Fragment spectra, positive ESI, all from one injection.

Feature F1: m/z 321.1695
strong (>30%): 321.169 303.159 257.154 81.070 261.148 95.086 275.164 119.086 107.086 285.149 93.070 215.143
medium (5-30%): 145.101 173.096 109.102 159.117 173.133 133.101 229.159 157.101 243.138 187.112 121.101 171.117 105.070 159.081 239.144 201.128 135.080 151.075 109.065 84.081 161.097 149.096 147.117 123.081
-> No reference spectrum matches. Formula: undetermined. Mass differences fit H2O to 303.159, CH2O2 to 275.164, C2H4O2 to 261.148, CH2O2 + H2O to 257.154. By mass alone: 173.133 C13H17+, 173.096 C12H13O+, 159.117 C12H15+, 159.081 C11H11O+, 157.101 C12H13+, 147.117 C11H15+, 135.080 C9H11O+, 123.081 C8H11O+, 119.086 C9H11+, 109.102 C8H13+, 109.065 C7H9O+, 107.086 C8H11+, 105.070 C8H9+, 95.086 C7H11+, 93.070 C7H9+, 84.081 C5H10N+, 81.070 C6H9+. Commonly read as 84.081 (lysine or pipecolate immonium), though other structures fit. Elutes at 461 s.

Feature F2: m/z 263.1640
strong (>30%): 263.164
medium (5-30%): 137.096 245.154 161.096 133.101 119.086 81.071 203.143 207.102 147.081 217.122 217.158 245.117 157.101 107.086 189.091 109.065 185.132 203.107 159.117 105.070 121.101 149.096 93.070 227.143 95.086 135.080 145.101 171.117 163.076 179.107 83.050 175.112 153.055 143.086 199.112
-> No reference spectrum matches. Formula: undetermined. Mass differences fit H2O to 245.154, C2H6O to 217.122, C4H8 to 207.102, C2H4O2 to 203.143. By mass alone: 161.096 C11H13O+, 153.055 C8H9O3+, 149.096 C10H13O+, 147.081 C10H11O+, 145.101 C11H13+, 143.086 C11H11+, 137.096 C9H13O+, 119.086 C9H11+, 109.065 C7H9O+, 107.086 C8H11+, 105.070 C8H9+, 95.086 C7H11+, 93.070 C7H9+, 83.050 C5H7O+, 81.071 C6H9+. Elutes at 462 s.

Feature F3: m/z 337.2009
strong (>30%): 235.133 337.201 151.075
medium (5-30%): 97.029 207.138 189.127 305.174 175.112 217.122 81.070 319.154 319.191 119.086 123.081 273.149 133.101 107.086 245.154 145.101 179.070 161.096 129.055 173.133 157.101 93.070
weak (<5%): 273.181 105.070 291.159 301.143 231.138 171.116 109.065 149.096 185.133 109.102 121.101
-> Likely formula C19H28O5 ([M+H]+, ion C19H29O5+). Elutes at 463 s.
Annotated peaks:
- m/z 81.070 C6H9+
- m/z 93.070 C7H9+
- m/z 97.029 C5H5O2+
- m/z 105.070 C8H9+
- m/z 107.086 C8H11+
- m/z 109.065 C7H9O+
- m/z 109.102 C8H13+
- m/z 119.086 C9H11+
- m/z 123.081 C8H11O+
- m/z 129.055 C6H9O3+
- m/z 145.101 C11H13+
- m/z 149.096 C10H13O+
- m/z 151.075 C9H11O2+
- m/z 157.101 C12H13+
- m/z 161.096 C11H13O+
- m/z 171.116 C13H15+
- m/z 173.133 C13H17+
- m/z 175.112 C12H15O+
- m/z 179.070 C10H11O3+
- m/z 185.133 C14H17+
- m/z 189.127 C13H17O+
- m/z 207.138 C13H19O2+
- m/z 217.122 C14H17O2+
- m/z 235.133 C14H19O3+
- m/z 245.154 C16H21O2+ (loss of C3H8O3)
- m/z 273.149 C17H21O3+ (loss of C2H8O2)
- m/z 291.159 C17H23O4+ (loss of C2H6O)
- m/z 319.191 C19H27O4+ (loss of H2O)
- m/z 337.201 C19H29O5+ (precursor)

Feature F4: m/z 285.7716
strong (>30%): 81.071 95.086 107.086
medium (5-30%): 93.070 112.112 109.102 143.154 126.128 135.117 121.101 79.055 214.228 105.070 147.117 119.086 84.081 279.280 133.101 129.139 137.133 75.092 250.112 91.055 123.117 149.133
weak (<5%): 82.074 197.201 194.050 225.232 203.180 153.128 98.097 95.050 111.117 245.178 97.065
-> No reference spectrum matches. Formula: undetermined. By mass alone: 84.081 C5H10N+, 81.071 C6H9+, 79.055 C6H7+. Elutes at 463 s.

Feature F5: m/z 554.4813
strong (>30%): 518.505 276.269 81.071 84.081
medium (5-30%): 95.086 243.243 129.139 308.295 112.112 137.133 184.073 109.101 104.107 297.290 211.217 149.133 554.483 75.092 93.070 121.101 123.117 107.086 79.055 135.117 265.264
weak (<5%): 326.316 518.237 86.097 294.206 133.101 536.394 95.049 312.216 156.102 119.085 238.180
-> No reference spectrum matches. Formula: undetermined. By mass alone: 149.133 C11H17+, 137.133 C10H17+, 135.117 C10H15+, 129.139 C7H17N2+, 123.117 C9H15+, 112.112 C7H14N+, 109.101 C8H13+, 107.086 C8H11+, 104.107 C5H14NO+, 95.086 C7H11+, 93.070 C7H9+, 84.081 C5H10N+, 81.071 C6H9+, 79.055 C6H7+. Commonly read as 84.081 (lysine or pipecolate immonium), though other structures fit. Elutes at 464 s.

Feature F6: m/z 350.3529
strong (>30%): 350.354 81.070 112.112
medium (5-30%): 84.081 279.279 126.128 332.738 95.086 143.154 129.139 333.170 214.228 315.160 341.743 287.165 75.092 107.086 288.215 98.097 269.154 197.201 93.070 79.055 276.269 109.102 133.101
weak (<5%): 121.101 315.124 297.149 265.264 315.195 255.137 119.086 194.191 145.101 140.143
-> Tentatively CC(C)=CCCC(C)=CCCC(C)=CCNCCCNCCCCN or a related isomer (C22H43N3, [M+H]+). Elutes at 464 s.
Annotated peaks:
- m/z 75.092 C3H11N2+
- m/z 79.055 C6H7+
- m/z 81.070 C6H9+
- m/z 84.081 C5H10N+
- m/z 93.070 C7H9+
- m/z 95.086 C7H11+
- m/z 98.097 C6H12N+
- m/z 107.086 C8H11+
- m/z 109.102 C8H13+
- m/z 112.112 C7H14N+
- m/z 119.086 C9H11+
- m/z 126.128 C8H16N+
- m/z 129.139 C7H17N2+
- m/z 140.143 C9H18N+
- m/z 143.154 C8H19N2+
- m/z 145.101 C11H13+
- m/z 194.191 C13H24N+
- m/z 197.201 C12H25N2+
- m/z 214.228 C12H28N3+
- m/z 265.264 C17H33N2+ (loss of C5H11N)
- m/z 276.269 C19H34N+ (loss of C3H10N2)
- m/z 279.279 C18H35N2+ (loss of C4H9N)
- m/z 350.354 C22H44N3+ (precursor)

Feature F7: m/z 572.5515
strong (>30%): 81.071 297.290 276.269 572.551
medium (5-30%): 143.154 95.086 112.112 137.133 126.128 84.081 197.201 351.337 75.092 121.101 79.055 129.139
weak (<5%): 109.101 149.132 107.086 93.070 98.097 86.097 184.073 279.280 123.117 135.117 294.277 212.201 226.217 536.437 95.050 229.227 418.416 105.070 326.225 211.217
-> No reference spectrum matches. Ranked ion formulas (unconfirmed): C37H70N3O+, score 0.10. By mass alone: 143.154 C8H19N2+, 137.133 C10H17+, 129.139 C7H17N2+, 126.128 C8H16N+, 112.112 C7H14N+, 95.086 C7H11+, 84.081 C5H10N+, 81.071 C6H9+, 79.055 C6H7+. Elutes at 466 s.

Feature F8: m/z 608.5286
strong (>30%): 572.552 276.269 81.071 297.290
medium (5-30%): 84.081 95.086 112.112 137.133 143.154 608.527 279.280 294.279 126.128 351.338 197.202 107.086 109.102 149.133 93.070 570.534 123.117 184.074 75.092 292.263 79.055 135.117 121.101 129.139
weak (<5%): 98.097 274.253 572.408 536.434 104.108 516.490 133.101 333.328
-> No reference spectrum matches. Formula: undetermined. By mass alone: 149.133 C11H17+, 143.154 C8H19N2+, 137.133 C10H17+, 135.117 C10H15+, 129.139 C7H17N2+, 126.128 C8H16N+, 123.117 C9H15+, 112.112 C7H14N+, 109.102 C8H13+, 107.086 C8H11+, 95.086 C7H11+, 93.070 C7H9+, 84.081 C5H10N+, 81.071 C6H9+, 79.055 C6H7+, 75.092 C3H11N2+. Commonly read as 84.081 (lysine or pipecolate immonium), though other structures fit. Elutes at 466 s.

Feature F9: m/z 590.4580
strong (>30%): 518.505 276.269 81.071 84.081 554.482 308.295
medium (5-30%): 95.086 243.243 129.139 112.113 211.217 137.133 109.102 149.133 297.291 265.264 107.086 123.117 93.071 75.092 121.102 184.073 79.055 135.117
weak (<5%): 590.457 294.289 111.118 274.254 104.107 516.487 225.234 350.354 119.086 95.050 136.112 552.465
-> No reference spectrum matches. Formula: undetermined. By mass alone: 149.133 C11H17+, 137.133 C10H17+, 135.117 C10H15+, 129.139 C7H17N2+, 123.117 C9H15+, 112.113 C7H14N+, 109.102 C8H13+, 107.086 C8H11+, 95.086 C7H11+, 93.071 C7H9+, 84.081 C5H10N+, 81.071 C6H9+, 79.055 C6H7+, 75.092 C3H11N2+. Commonly read as 84.081 (lysine or pipecolate immonium), though other structures fit. Elutes at 467 s.

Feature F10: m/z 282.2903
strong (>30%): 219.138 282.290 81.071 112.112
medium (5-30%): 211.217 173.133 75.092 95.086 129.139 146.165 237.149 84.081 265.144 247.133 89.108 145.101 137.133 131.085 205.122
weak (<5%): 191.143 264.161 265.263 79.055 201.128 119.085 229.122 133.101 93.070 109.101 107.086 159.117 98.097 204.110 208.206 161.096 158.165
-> Likely formula C17H35N3 ([M+H]+, ion C17H36N3+). Elutes at 468 s.
Annotated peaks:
- m/z 75.092 C3H11N2+
- m/z 81.071 C6H9+
- m/z 84.081 C5H10N+
- m/z 89.108 C4H13N2+
- m/z 95.086 C7H11+
- m/z 112.112 C7H14N+
- m/z 129.139 C7H17N2+
- m/z 131.085 C10H11+
- m/z 137.133 C10H17+
- m/z 145.101 C11H13+
- m/z 146.165 C7H20N3+
- m/z 211.217 C13H27N2+ (loss of C4H9N)
- m/z 282.290 C17H36N3+ (precursor)
Chance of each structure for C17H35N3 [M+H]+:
- CC(C)=CCCC(C)=CCNCCCNCCCCN (in silico) (8%)
- CC(C)=CCCC(C)=CCNCCCCNCCCN (in silico) (6%)
- none of these (86%)

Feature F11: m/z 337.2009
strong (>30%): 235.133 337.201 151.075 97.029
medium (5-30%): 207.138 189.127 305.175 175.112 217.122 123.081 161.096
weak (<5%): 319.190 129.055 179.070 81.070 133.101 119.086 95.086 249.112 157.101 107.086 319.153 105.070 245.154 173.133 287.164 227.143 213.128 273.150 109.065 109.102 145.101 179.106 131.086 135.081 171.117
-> Likely formula C19H28O5 ([M+H]+, ion C19H29O5+). Elutes at 469 s.
Annotated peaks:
- m/z 97.029 C5H5O2+
- m/z 123.081 C8H11O+
- m/z 129.055 C6H9O3+
- m/z 151.075 C9H11O2+
- m/z 161.096 C11H13O+
- m/z 175.112 C12H15O+
- m/z 179.070 C10H11O3+
- m/z 189.127 C13H17O+
- m/z 207.138 C13H19O2+
- m/z 217.122 C14H17O2+
- m/z 235.133 C14H19O3+
- m/z 305.175 C18H25O4+ (loss of CH4O)
- m/z 319.190 C19H27O4+ (loss of H2O)
- m/z 337.201 C19H29O5+ (precursor)

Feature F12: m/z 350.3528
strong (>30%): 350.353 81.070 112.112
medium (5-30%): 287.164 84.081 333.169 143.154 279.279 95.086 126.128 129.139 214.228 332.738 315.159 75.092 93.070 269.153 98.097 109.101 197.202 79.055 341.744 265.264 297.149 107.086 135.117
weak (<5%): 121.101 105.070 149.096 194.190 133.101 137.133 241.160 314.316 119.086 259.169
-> Tentatively CC(C)=CCCC(C)=CCCC(C)=CCNCCCNCCCCN or a related isomer (C22H43N3, [M+H]+). Elutes at 470 s.
Annotated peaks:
- m/z 75.092 C3H11N2+
- m/z 79.055 C6H7+
- m/z 81.070 C6H9+
- m/z 84.081 C5H10N+
- m/z 93.070 C7H9+
- m/z 95.086 C7H11+
- m/z 98.097 C6H12N+
- m/z 105.070 C8H9+
- m/z 107.086 C8H11+
- m/z 109.101 C8H13+
- m/z 112.112 C7H14N+
- m/z 119.086 C9H11+
- m/z 126.128 C8H16N+
- m/z 129.139 C7H17N2+
- m/z 135.117 C10H15+
- m/z 137.133 C10H17+
- m/z 143.154 C8H19N2+
- m/z 194.190 C13H24N+
- m/z 197.202 C12H25N2+
- m/z 214.228 C12H28N3+
- m/z 265.264 C17H33N2+ (loss of C5H11N)
- m/z 279.279 C18H35N2+ (loss of C4H9N)
- m/z 350.353 C22H44N3+ (precursor)

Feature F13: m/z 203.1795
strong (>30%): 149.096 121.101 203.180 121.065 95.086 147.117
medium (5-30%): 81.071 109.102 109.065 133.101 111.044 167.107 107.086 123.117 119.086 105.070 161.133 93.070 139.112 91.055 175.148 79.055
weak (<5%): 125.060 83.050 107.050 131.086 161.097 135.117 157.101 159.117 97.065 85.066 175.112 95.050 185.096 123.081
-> The ion is C15H23+. Elutes at 472 s.
Annotated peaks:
- m/z 79.055 C6H7+
- m/z 81.071 C6H9+
- m/z 91.055 C7H7+
- m/z 93.070 C7H9+
- m/z 95.086 C7H11+
- m/z 105.070 C8H9+ (loss of C7H14)
- m/z 107.086 C8H11+ (loss of C7H12)
- m/z 109.102 C8H13+ (loss of C7H10)
- m/z 119.086 C9H11+ (loss of C6H12)
- m/z 123.117 C9H15+ (loss of C6H8)
- m/z 147.117 C11H15+ (loss of C4H8)
- m/z 161.133 C12H17+ (loss of C3H6)
- m/z 175.148 C13H19+ (loss of C2H4)
- m/z 203.180 C15H23+ (precursor)

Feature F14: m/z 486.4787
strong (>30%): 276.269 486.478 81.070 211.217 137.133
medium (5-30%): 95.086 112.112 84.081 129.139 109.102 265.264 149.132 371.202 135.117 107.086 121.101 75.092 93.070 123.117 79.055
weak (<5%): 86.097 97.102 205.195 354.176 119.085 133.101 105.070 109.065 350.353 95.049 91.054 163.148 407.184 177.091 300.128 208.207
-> Likely formula C32H59N3 ([M+H]+, ion C32H60N3+). Elutes at 473 s.
Annotated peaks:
- m/z 75.092 C3H11N2+
- m/z 79.055 C6H7+
- m/z 81.070 C6H9+
- m/z 84.081 C5H10N+
- m/z 86.097 C5H12N+
- m/z 93.070 C7H9+
- m/z 95.086 C7H11+
- m/z 107.086 C8H11+
- m/z 109.102 C8H13+
- m/z 112.112 C7H14N+
- m/z 123.117 C9H15+
- m/z 129.139 C7H17N2+
- m/z 135.117 C10H15+
- m/z 137.133 C10H17+
- m/z 149.132 C11H17+
- m/z 211.217 C13H27N2+
- m/z 265.264 C17H33N2+
- m/z 276.269 C19H34N+
- m/z 486.478 C32H60N3+ (precursor)
Chance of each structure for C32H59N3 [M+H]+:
- CC(C)=CCCC(C)=CCCC(C)=CCNCCCCNCCCNCC=C(C)CCC=C(C)C (in silico) (7%)
- CC(C)=CCCC(C)=CCCC(C)=CCNCCCCN(CC=C(C)CCC=C(C)C)CCCN (in silico) (3%)
- none of these (90%)

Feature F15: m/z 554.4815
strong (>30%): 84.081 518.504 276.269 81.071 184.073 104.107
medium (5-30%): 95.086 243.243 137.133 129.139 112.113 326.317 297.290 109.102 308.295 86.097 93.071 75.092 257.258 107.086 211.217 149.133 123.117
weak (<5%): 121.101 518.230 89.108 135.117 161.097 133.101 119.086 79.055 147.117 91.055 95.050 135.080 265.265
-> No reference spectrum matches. Formula: undetermined. By mass alone: 149.133 C11H17+, 137.133 C10H17+, 129.139 C7H17N2+, 123.117 C9H15+, 112.113 C7H14N+, 109.102 C8H13+, 107.086 C8H11+, 104.107 C5H14NO+, 95.086 C7H11+, 93.071 C7H9+, 86.097 C5H12N+, 84.081 C5H10N+, 81.071 C6H9+, 75.092 C3H11N2+. Commonly read as 104.107 (choline), 84.081 (lysine or pipecolate immonium), though other structures fit. Elutes at 473 s.

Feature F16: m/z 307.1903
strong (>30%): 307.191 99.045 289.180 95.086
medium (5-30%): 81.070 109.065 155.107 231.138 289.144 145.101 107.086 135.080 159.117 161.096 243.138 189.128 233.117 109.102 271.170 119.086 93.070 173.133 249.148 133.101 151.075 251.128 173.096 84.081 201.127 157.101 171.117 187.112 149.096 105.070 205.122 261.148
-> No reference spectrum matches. Formula: undetermined. Mass differences fit H2O to 289.180, 2 H2O to 271.170, C4H8 to 251.128. By mass alone: 173.133 C13H17+, 171.117 C13H15+, 161.096 C11H13O+, 157.101 C12H13+, 149.096 C10H13O+, 145.101 C11H13+, 135.080 C9H11O+, 119.086 C9H11+, 109.102 C8H13+, 109.065 C7H9O+, 107.086 C8H11+, 105.070 C8H9+, 99.045 C5H7O2+, 95.086 C7H11+, 93.070 C7H9+, 84.081 C5H10N+, 81.070 C6H9+. Commonly read as 84.081 (lysine or pipecolate immonium), though other structures fit. Elutes at 474 s.

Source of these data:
Source given for the study: environmental samples
Mass spectrometer: Q Exactive
Preparation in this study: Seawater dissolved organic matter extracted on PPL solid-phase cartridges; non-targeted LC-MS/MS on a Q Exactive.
Run details: extract: PPL solid-phase extraction; setting: California Current Ecosystem, summer 2019; material: seawater dissolved organic matter, PPL extract
Data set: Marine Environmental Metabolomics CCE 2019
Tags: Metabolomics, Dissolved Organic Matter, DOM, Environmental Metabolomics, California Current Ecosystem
